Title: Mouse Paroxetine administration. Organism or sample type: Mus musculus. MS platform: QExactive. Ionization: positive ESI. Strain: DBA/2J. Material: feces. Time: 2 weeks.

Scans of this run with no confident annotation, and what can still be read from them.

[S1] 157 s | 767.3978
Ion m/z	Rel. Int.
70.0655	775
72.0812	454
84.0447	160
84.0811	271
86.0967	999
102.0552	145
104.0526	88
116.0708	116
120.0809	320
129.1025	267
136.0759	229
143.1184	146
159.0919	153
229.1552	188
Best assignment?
By mass alone: 159.0919 C10H11N2+, 143.1184 C7H15N2O+, 116.0708 C5H10NO2+, 102.0552 C4H8NO2+, 86.0967 C5H12N+, 84.0811 C5H10N+, 84.0447 C4H6NO+, 72.0812 C4H10N+, 70.0655 C4H8N+.

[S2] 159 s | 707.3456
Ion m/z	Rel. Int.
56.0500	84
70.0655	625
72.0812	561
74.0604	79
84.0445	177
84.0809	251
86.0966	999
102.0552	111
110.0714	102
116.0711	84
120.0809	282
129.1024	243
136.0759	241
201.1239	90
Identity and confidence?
By mass alone: 116.0711 C5H10NO2+, 102.0552 C4H8NO2+, 86.0966 C5H12N+, 84.0809 C5H10N+, 84.0445 C4H6NO+, 74.0604 C3H8NO+, 72.0812 C4H10N+, 70.0655 C4H8N+, 56.0500 C3H6N+.

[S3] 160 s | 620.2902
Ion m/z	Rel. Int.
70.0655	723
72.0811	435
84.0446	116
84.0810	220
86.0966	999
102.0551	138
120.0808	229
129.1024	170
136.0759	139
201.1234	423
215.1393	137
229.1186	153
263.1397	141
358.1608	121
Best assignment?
By mass alone: 102.0551 C4H8NO2+, 86.0966 C5H12N+, 84.0810 C5H10N+, 84.0446 C4H6NO+, 72.0811 C4H10N+, 70.0655 C4H8N+.

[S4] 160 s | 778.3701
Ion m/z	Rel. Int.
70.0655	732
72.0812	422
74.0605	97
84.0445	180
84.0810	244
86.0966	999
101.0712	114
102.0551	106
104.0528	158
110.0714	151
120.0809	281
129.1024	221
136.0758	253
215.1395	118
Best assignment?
By mass alone: 102.0551 C4H8NO2+, 101.0712 C4H9N2O+, 86.0966 C5H12N+, 84.0810 C5H10N+, 84.0445 C4H6NO+, 74.0605 C3H8NO+, 72.0812 C4H10N+, 70.0655 C4H8N+.

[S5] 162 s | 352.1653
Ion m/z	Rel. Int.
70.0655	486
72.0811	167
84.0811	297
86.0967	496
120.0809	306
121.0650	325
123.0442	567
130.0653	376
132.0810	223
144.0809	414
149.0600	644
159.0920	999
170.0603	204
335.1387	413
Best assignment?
[M+H]+ of C20H21N3O3; probably Trp-Phe, NC(Cc1c[nH]c2ccccc12)C(=O)NC(Cc1ccccc1)C(=O)O or a near isomer. (p = 0.79).
Candidates for C20H21N3O3 [M+H]+, with the chance of each: Trp-Phe, NC(Cc1c[nH]c2ccccc12)C(=O)NC(Cc1ccccc1)C(=O)O: 0.79 | H-phe-trp-oh, NC(Cc1ccccc1)C(=O)NC(Cc1c[nH]c2ccccc12)C(=O)O: 0.06 | none of these: 0.15
Annotated peaks: 335.1387 C20H19N2O3+ | 170.0603 C11H8NO+ | 159.0920 C10H11N2+ | 149.0600 C9H9O2+ | 144.0809 C10H10N+ | 132.0810 C9H10N+ | 130.0653 C9H8N+ | 123.0442 C7H7O2+ | 121.0650 C8H9O+ | 86.0967 C5H12N+ | 84.0811 C5H10N+ | 72.0811 C4H10N+ | 70.0655 C4H8N+

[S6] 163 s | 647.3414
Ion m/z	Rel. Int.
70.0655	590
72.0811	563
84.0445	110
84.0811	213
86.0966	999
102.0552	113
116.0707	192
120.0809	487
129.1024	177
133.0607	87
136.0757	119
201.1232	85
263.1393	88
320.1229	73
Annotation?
Tentative composition C31H47N6O9+. This ion alone may not settle the call. (p = 0.74).
Annotated peaks: 263.1393 C14H19N2O3+ | 201.1232 C9H17N2O3+ | 136.0757 C8H10NO+ | 133.0607 C4H9N2O3+ | 116.0707 C5H10NO2+ | 102.0552 C4H8NO2+ | 86.0966 C5H12N+ | 84.0811 C5H10N+ | 84.0445 C4H6NO+ | 72.0811 C4H10N+ | 70.0655 C4H8N+

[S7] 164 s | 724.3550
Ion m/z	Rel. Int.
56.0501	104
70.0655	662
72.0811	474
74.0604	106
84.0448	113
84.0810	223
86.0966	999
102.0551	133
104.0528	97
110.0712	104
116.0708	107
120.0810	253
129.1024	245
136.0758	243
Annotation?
By mass alone: 116.0708 C5H10NO2+, 102.0551 C4H8NO2+, 86.0966 C5H12N+, 84.0810 C5H10N+, 84.0448 C4H6NO+, 74.0604 C3H8NO+, 72.0811 C4H10N+, 70.0655 C4H8N+, 56.0501 C3H6N+.

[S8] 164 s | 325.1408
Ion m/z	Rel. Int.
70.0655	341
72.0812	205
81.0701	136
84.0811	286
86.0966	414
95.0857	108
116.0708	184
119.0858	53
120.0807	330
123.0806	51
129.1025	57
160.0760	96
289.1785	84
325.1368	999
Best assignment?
Candidate ion formulas, none certain: C15H21N2O6+ (93% of fragment height). By mass alone: 119.0858 C9H11+, 116.0708 C5H10NO2+, 95.0857 C7H11+, 86.0966 C5H12N+, 84.0811 C5H10N+, 81.0701 C6H9+, 72.0812 C4H10N+, 70.0655 C4H8N+.

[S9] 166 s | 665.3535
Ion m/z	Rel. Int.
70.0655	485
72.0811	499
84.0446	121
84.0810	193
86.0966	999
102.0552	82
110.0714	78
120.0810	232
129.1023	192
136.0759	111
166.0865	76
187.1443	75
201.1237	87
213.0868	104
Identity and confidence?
Tentative composition C31H49N6O10+. (p = 0.81).
Annotated peaks: 213.0868 C9H13N2O4+ | 201.1237 C9H17N2O3+ | 187.1443 C9H19N2O2+ | 166.0865 C9H12NO2+ | 136.0759 C8H10NO+ | 110.0714 C5H8N3+ | 102.0552 C4H8NO2+ | 86.0966 C5H12N+ | 84.0810 C5H10N+ | 84.0446 C4H6NO+ | 72.0811 C4H10N+ | 70.0655 C4H8N+

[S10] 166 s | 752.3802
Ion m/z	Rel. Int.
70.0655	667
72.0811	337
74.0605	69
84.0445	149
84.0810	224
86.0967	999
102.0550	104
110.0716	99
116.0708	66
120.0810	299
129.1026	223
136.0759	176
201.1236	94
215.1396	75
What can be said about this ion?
By mass alone: 116.0708 C5H10NO2+, 102.0550 C4H8NO2+, 86.0967 C5H12N+, 84.0810 C5H10N+, 84.0445 C4H6NO+, 74.0605 C3H8NO+, 72.0811 C4H10N+, 70.0655 C4H8N+.

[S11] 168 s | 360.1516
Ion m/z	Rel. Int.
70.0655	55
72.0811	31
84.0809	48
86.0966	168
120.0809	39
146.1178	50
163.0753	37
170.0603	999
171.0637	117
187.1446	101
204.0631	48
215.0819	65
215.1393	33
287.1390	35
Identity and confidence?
By mass alone: 86.0966 C5H12N+, 70.0655 C4H8N+.

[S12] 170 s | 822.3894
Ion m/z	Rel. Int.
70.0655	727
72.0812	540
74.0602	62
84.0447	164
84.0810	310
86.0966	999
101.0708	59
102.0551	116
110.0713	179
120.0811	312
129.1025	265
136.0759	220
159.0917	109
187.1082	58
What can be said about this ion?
By mass alone: 159.0917 C10H11N2+, 102.0551 C4H8NO2+, 101.0708 C4H9N2O+, 86.0966 C5H12N+, 84.0810 C5H10N+, 84.0447 C4H6NO+, 74.0602 C3H8NO+, 72.0812 C4H10N+, 70.0655 C4H8N+.

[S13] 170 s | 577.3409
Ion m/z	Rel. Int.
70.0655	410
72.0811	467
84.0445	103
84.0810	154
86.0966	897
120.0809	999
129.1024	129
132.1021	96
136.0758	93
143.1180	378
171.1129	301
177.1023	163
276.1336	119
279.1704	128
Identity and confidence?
By mass alone: 86.0966 C5H12N+, 84.0810 C5H10N+, 84.0445 C4H6NO+, 72.0811 C4H10N+, 70.0655 C4H8N+.

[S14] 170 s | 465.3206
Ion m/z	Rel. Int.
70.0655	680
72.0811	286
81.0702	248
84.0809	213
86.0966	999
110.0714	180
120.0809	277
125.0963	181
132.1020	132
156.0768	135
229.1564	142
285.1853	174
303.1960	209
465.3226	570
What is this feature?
By mass alone: 86.0966 C5H12N+, 84.0809 C5H10N+, 81.0702 C6H9+, 72.0811 C4H10N+, 70.0655 C4H8N+.

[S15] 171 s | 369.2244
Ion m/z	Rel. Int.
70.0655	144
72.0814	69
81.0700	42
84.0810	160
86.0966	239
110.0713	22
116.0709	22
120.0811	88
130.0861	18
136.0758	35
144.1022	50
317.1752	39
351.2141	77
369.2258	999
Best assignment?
Neutral losses: H2O to 351.2141. By mass alone: 116.0709 C5H10NO2+, 86.0966 C5H12N+, 84.0810 C5H10N+, 81.0700 C6H9+, 72.0814 C4H10N+, 70.0655 C4H8N+.
